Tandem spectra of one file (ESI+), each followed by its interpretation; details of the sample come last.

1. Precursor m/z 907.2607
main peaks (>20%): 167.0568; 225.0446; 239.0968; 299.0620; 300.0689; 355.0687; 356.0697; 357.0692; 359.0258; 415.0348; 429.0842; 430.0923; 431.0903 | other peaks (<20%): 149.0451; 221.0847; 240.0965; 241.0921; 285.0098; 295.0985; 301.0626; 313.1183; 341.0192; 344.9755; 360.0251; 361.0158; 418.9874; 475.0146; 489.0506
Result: Likely siloxane background ion. Observed at 9.9 min.

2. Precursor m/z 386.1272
main peaks (>20%): 229.1098 [C12H13N4O+]; 230.1136 [C15H18S+•]; 231.1259 [C12H15N4O+]; 386.1259 [precursor] | other peaks (<20%): 95.0900; 97.0700; 106.0708; 108.0457 [C6H6NO+]; 124.0436 [C3H10NO2S+]; 156.0135; 157.0505; 184.0874; 197.0853 [C8H13N4S+]; 198.9745; 202.0996; 203.0893 [C13H15S+]; 204.8701; 210.9294; 215.0967 [C8H15N4OS+]; 228.0878 [C11H10N5O+]; 242.9989; 245.1035 [C12H13N4O2+]; 259.0836 [C12H11N4O3+]; 287.9633; 293.0677 [C15H9N4O3+]; 305.1267; 312.1728; 320.1430
Result: C18H20N5O3S+; most likely C18H19N5O3S as [M+H]+. No structure assigned. Observed at 5.0 min.
Ranked candidates for C18H19N5O3S [M+H]+: Nc1ccc(S(=O)(=O)Nc2nc3ccccc3nc2N2CCOCC2)cc1, p=29%; none of these, p=71%

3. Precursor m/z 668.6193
main peaks (>20%): 283.2617; 311.2951 [C20H39O2+]; 312.3013 | other peaks (<20%): 109.1091; 111.1200; 198.9808; 226.9563; 284.2715; 297.2940; 301.3303; 311.1198; 311.2612 [C19H35O3+]; 313.3196; 314.3118; 343.2288; 351.1709; 513.3608; 559.0162; 559.4948; 627.0158; 666.6484; 668.6116
Result: Tentative composition C41H82NO5+. Observed at 12.0 min.

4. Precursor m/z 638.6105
main peaks (>20%): 283.2651 [C18H35O2+]; 311.2955 [C20H39O2+]; 312.3053; 638.6105 [precursor] | other peaks (<20%): 133.9776; 184.8912; 223.0898; 284.2667; 299.0395; 305.1544; 310.3036; 313.2474; 313.3112; 327.0871; 327.1967; 338.3728; 352.3834; 356.3843; 357.3985; 449.3047; 517.3541; 622.5930; 635.6943; 635.7412; 636.3199; 636.5984; 636.6974
Result: Tentative composition C40H80NO4+. Observed at 9.9 min.

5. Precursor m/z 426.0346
main peaks (>20%): 156.0131 [C6H6NO2S+] | other peaks (<20%): 108.0482 [C3H10NOS+]; 120.0664; 139.0542; 140.0194; 156.0834; 157.0201; 158.0116; 159.0120; 163.1191; 183.0944; 213.0420; 214.0809; 220.0394; 237.1085; 247.0518 [C7H11N4O4S+]; 250.9008; 255.9050; 275.0652; 281.0200; 311.0160 [C12H11N2O4S2+]; 329.0125; 330.0081; 331.2163; 367.0306; 368.0551; 368.1051
Result: C15H16N5O4S3+; most likely C15H15N5O4S3 as [M+H]+. No structure assigned. Observed at 3.7 min.
Ranked candidates for C15H15N5O4S3 [M+H]+: Cc1nnc(NS(=O)(=O)c2ccc(NS(=O)(=O)c3ccc(N)cc3)cc2)s1 (in silico), p=23%; none of these, p=77%

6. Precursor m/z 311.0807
main peaks (>20%): 108.0490 [C3H10NOS+]; 156.0138; 156.0788; 245.1019; 311.0820 [precursor] | other peaks (<20%): 109.0531; 110.0637; 125.0578; 127.0521; 141.0541; 154.0640; 155.0443; 155.0699; 157.0173; 157.0531; 157.0796; 158.0730; 172.0713; 173.0603; 215.0926; 218.0241 [C6H8N3O4S+]; 219.0254; 230.0790; 231.0810; 236.0069; 236.0356; 246.1051
Result: Likely Sulfadimethoxine, COc1cc(NS(=O)(=O)c2ccc(N)cc2)nc(OC)n1 (C12H14N4O4S, [M+H]+). Observed at 3.6 min.
Ranked candidates for C12H14N4O4S [M+H]+: Sulfadimethoxine, COc1cc(NS(=O)(=O)c2ccc(N)cc2)nc(OC)n1, p=78%; sulphamoprine, COc1cc(OC)nc(NS(=O)(=O)c2ccc(N)cc2)n1, p=9%; Sulfadoxine, COc1ncnc(NS(=O)(=O)c2ccc(N)cc2)c1OC, p=5%; none of these, p=8%

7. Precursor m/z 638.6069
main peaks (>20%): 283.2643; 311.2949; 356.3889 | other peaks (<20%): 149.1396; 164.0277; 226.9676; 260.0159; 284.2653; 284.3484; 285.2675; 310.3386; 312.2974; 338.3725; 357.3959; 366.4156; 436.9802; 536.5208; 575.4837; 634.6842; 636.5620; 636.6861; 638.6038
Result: Tentative formulas, best first: C40H80NO4+ (score 0.73, explains 44%). Assuming C40H80NO4+: fragment formulas: 536.5208 C38H66N+, 356.3889 C23H50NO+, 311.2949 C20H39O2+, 283.2643 C18H35O2+. Observed at 11.7 min.

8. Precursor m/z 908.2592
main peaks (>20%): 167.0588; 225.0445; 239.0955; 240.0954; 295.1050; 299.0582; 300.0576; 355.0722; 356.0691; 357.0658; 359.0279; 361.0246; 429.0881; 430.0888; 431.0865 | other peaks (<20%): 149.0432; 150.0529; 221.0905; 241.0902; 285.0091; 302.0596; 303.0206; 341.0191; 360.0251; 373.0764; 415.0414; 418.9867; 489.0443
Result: Likely siloxane background ion. Observed at 10.1 min.

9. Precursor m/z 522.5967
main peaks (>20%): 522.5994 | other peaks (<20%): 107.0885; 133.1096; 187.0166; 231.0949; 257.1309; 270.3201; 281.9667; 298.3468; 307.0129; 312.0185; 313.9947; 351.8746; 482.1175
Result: The ion is C36H76N+. Observed at 7.4 min.

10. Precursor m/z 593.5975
main peaks (>20%): 310.3102 [C20H40NO+]; 311.3129 | other peaks (<20%): 282.2810; 309.3262 [C20H41N2+]; 312.3185; 327.3361; 328.3405; 338.3397; 593.5952 [precursor]
Result: Likely CCCCCCCCCCCCCCCCCC(=O)NCCNC(=O)CCCCCCCCCCCCCCCCC or a close isomer (C38H76N2O2, [M+H]+). Class: Fatty Acyls. Observed at 9.5 min.
Ranked candidates for C38H76N2O2 [M+H]+: CCCCCCCCCCCCCCCCCC(=O)NCCNC(=O)CCCCCCCCCCCCCCCCC, p=75%; none of these, p=25%

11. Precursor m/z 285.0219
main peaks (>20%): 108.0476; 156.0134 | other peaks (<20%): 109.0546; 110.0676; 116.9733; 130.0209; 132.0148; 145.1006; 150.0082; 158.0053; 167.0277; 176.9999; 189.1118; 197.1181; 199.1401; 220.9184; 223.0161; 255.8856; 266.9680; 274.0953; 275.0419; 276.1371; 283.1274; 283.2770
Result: Tentative composition C10H10ClN4O2S+. Observed at 3.1 min.

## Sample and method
Instrument: maXis
Sample metadata: run type: pooled QC
Project: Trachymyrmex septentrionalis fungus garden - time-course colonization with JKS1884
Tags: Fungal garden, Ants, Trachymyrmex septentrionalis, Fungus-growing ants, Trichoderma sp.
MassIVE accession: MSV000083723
